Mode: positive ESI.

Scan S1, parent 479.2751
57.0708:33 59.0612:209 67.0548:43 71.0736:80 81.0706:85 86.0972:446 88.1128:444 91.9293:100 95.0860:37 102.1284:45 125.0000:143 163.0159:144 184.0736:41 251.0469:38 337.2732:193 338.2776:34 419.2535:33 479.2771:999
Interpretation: Fragments with one fitting formula: 102.1284 C6H16N+, 95.0860 C7H11+, 88.1128 C5H14N+, 86.0972 C5H12N+, 81.0706 C6H9+, 67.0548 C5H7+, 59.0612 C2H7N2+, 57.0708 C4H9+. Tentative formulas, best first: C25H39N2O7+ (92% of fragment height). Eluted at 212 s.

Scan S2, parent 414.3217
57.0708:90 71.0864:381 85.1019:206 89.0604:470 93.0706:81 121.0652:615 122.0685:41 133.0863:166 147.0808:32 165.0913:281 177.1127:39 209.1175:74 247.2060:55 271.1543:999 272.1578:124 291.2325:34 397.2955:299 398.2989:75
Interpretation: C23H44NO5+; most likely C23H40O5 as [M+NH4]+. No structure assigned. Eluted at 214 s.
Possible structures for C23H40O5 [M+NH4]+ (probability): CCCCCCC(C)(C)c1ccc(OCCOCCOCCOCCO)cc1 (30%); something else (70%)
Peak assignments: 57.0708 C4H9+; 71.0864 C5H11+; 85.1019 C6H13+; 93.0706 C7H9+; 121.0652 C8H9O+; 165.0913 C10H13O2+; 209.1175 C12H17O3+; 271.1543 C14H23O5+; 397.2955 C23H41O5+ loss of NH3

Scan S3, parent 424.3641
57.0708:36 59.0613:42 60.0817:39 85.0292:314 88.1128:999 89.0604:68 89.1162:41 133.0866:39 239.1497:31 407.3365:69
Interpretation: Tentative composition C22H50NO6+. Likely class: Organooxygen compounds. A better scan would help confirm this. Eluted at 212 s.
Peak assignments: 85.0292 C4H5O2+; 407.3365 C22H47O6+ loss of NH3

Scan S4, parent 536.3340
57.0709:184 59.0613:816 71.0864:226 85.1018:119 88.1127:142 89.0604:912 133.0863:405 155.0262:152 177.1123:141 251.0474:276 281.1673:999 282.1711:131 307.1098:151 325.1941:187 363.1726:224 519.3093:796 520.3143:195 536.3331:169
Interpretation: Tentative composition C24H52NNaO8P+. This ion alone may not settle the call. Eluted at 214 s.
Peak assignments: 57.0709 C4H9+; 71.0864 C5H11+; 85.1018 C6H13+; 88.1127 C5H14N+; 89.0604 C4H9O2+; 133.0863 C6H13O3+; 177.1123 C8H17O4+; 519.3093 C24H49NaO8P+ loss of NH3; 536.3331 precursor

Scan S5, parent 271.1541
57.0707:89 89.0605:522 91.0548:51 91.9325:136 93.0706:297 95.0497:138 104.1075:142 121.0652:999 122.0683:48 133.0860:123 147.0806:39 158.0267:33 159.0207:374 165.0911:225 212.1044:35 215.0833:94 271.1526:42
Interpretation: Tentatively 2-[2-[2-(2-phenoxyethoxy)ethoxy]ethoxy]ethanol, OCCOCCOCCOCCOc1ccccc1 (C14H22O5, [M+H]+). Likely class: Phenol ethers. Eluted at 214 s.
Possible structures for C14H22O5 [M+H]+ (probability): 2-[2-[2-(2-phenoxyethoxy)ethoxy]ethoxy]ethanol, OCCOCCOCCOCCOc1ccccc1 (69%); something else (31%)
Peak assignments: 57.0707 C4H9+; 89.0605 C4H9O2+; 91.0548 C7H7+; 93.0706 C7H9+; 95.0497 C6H7O+; 121.0652 C8H9O+; 133.0860 C6H13O3+; 165.0911 C10H13O2+; 271.1526 precursor

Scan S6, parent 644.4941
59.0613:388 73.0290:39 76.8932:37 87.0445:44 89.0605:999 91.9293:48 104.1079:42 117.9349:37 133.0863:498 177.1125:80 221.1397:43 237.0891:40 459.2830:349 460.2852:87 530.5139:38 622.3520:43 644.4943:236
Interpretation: C32H70NO11+; most likely C32H66O11 as [M+NH4]+. No structure assigned. Likely class: Organooxygen compounds. Eluted at 212 s.
Possible structures for C32H66O11 [M+NH4]+ (probability): CCCCCCCCCCCCOCCOCCOCCOCCOCCOCCOCCOCCOCCOCCO (37%); CC(C)CC(C)CC(CC(C)C)OCCOCCOCCOCCOCCOCCOCCOCCOCCOCCO (6%); CCCCCCCCCCC(C)OCCOCCOCCOCCOCCOCCOCCOCCOCCOCCO (in silico) (4%); something else (53%)
Peak assignments: 87.0445 C4H7O2+; 89.0605 C4H9O2+; 133.0863 C6H13O3+; 177.1125 C8H17O4+; 221.1397 C10H21O5+; 459.2830 C20H43O11+; 644.4943 precursor

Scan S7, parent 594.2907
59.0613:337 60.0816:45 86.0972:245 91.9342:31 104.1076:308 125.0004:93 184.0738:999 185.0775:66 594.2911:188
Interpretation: Fragments with one fitting formula: 104.1076 C5H14NO+, 86.0972 C5H12N+, 59.0613 C2H7N2+. Often a marker: 104.1076 (choline); isomers are possible. Eluted at 212 s.

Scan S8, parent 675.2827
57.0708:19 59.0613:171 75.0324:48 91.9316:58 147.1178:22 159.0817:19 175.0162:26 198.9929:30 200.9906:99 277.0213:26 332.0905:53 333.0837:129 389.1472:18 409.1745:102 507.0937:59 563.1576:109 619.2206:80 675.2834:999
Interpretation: C33H50NaO9P2+; most likely C33H50O9P2 as [M+Na]+. No structure assigned. This ion alone may not settle the call. Eluted at 213 s.
Peak assignments: 57.0708 C4H9+; 147.1178 C11H15+; 159.0817 C11H11O+; 507.0937 C21H26NaO9P2+; 563.1576 C25H34NaO9P2+; 619.2206 C29H42NaO9P2+ loss of C4H8; 675.2834 precursor

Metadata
Source: Homo sapiens
MS platform: Q-Exactive
Preparation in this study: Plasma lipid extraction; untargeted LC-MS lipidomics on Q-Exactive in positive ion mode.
Method: positive mode LC-MS, Q-Exactive
Clinical group: normal control
Material: plasma
Data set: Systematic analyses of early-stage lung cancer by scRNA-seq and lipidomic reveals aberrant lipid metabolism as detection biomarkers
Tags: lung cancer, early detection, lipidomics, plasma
